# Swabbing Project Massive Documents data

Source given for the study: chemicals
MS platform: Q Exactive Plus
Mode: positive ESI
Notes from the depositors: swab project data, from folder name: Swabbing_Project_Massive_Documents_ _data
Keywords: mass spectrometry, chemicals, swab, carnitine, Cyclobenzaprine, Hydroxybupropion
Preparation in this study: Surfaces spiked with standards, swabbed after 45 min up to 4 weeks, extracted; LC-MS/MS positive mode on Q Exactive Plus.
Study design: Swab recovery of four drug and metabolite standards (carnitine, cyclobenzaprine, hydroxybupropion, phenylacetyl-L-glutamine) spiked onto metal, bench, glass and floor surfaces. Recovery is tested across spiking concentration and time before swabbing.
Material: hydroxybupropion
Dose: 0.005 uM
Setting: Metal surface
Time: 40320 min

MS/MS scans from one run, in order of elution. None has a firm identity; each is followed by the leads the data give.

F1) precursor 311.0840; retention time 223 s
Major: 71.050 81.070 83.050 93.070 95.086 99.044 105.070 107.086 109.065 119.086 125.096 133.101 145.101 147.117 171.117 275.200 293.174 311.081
[M+H]+ of C12H14N4O4S; probably Sulfadimethoxine, COc1cc(NS(=O)(=O)c2ccc(N)cc2)nc(OC)n1 or a near isomer. Likely class: Benzene and substituted derivatives. This scan alone may not settle the call.
Structure candidates for C12H14N4O4S [M+H]+, most likely first: 0.35 Sulfadimethoxine, COc1cc(NS(=O)(=O)c2ccc(N)cc2)nc(OC)n1 | 0.07 Sulfadoxine, COc1ncnc(NS(=O)(=O)c2ccc(N)cc2)c1OC | 0.05 sulphamoprine, COc1cc(OC)nc(NS(=O)(=O)c2ccc(N)cc2)n1 | 0.53 other
Annotated peaks: 71.050 C4H7O+ | 81.070 C6H9+ | 83.050 C5H7O+ | 93.070 C7H9+ | 95.086 C7H11+ | 99.044 C5H7O2+ | 105.070 C8H9+ | 107.086 C8H11+ | 109.065 C7H9O+ | 119.086 C9H11+ | 125.096 C8H13O+ | 133.101 C10H13+ | 311.081 precursor

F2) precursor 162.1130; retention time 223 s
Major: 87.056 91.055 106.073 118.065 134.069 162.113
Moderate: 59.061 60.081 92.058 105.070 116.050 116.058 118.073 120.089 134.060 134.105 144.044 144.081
The ion is C7H16NO3+. This scan alone may not settle the call. Some main peaks are unassigned, so the spectrum may be mixed.

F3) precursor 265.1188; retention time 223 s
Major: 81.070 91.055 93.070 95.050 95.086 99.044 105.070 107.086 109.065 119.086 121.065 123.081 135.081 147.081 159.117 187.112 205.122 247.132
The ion is C13H17N2O4+. Likely class: Carboxylic acids and derivatives. This scan alone may not settle the call.
Annotated peaks: 81.070 C6H9+ | 91.055 C7H7+ | 93.070 C7H9+ | 95.050 C6H7O+ | 95.086 C7H11+ | 99.044 C5H7O2+ | 105.070 C8H9+ | 107.086 C8H11+ | 109.065 C7H9O+ | 119.086 C9H11+ | 121.065 C8H9O+ | 135.081 C9H11O+ | 147.081 C10H11O+ | 159.117 C12H15+

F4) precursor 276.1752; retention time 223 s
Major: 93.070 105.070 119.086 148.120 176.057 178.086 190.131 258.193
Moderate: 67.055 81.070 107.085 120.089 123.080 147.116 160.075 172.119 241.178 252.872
By mass alone: 119.086 C9H11+, 105.070 C8H9+, 93.070 C7H9+, 81.070 C6H9+, 67.055 C5H7+.

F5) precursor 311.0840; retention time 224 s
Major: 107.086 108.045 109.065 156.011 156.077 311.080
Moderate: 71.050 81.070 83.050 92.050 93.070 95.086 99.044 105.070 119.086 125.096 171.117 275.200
[M+H]+ of C12H14N4O4S; probably Sulfadimethoxine, COc1cc(NS(=O)(=O)c2ccc(N)cc2)nc(OC)n1 or a near isomer. This scan alone may not settle the call.
Structure candidates for C12H14N4O4S [M+H]+, most likely first: 0.31 Sulfadimethoxine, COc1cc(NS(=O)(=O)c2ccc(N)cc2)nc(OC)n1 | 0.06 Sulfadoxine, COc1ncnc(NS(=O)(=O)c2ccc(N)cc2)c1OC | 0.05 sulphamoprine, COc1cc(OC)nc(NS(=O)(=O)c2ccc(N)cc2)n1 | 0.58 other
Annotated peaks: 71.050 C4H7O+ | 81.070 C6H9+ | 83.050 C5H7O+ | 92.050 C6H6N+ | 93.070 C7H9+ | 95.086 C7H11+ | 99.044 C5H7O2+ | 105.070 C8H9+ | 107.086 C8H11+ | 108.045 C6H6NO+ | 109.065 C7H9O+ | 119.086 C9H11+ | 125.096 C8H13O+ | 156.011 C6H6NO2S+ | 156.077 C6H10N3O2+ | 311.080 precursor

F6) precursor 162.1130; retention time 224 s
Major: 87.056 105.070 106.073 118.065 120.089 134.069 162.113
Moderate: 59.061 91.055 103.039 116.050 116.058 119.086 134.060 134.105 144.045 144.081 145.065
The ion is C7H16NO3+. Some main peaks are unassigned, so the spectrum may be mixed.

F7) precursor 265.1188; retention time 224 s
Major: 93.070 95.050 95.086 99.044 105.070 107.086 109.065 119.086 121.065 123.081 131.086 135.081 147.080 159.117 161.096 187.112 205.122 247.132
The ion is C13H17N2O4+. Likely class: Carboxylic acids and derivatives. This scan alone may not settle the call.
Annotated peaks: 93.070 C7H9+ | 95.050 C6H7O+ | 95.086 C7H11+ | 99.044 C5H7O2+ | 105.070 C8H9+ | 107.086 C8H11+ | 109.065 C7H9O+ | 119.086 C9H11+ | 121.065 C8H9O+ | 131.086 C10H11+ | 135.081 C9H11O+ | 147.080 C10H11O+ | 159.117 C12H15+ | 161.096 C11H13O+

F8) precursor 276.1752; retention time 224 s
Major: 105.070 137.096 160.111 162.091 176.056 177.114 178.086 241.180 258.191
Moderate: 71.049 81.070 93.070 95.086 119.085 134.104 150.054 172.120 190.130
Best ion formula, uncertain: C20H22N+. This spectrum alone may not be enough to confirm it.
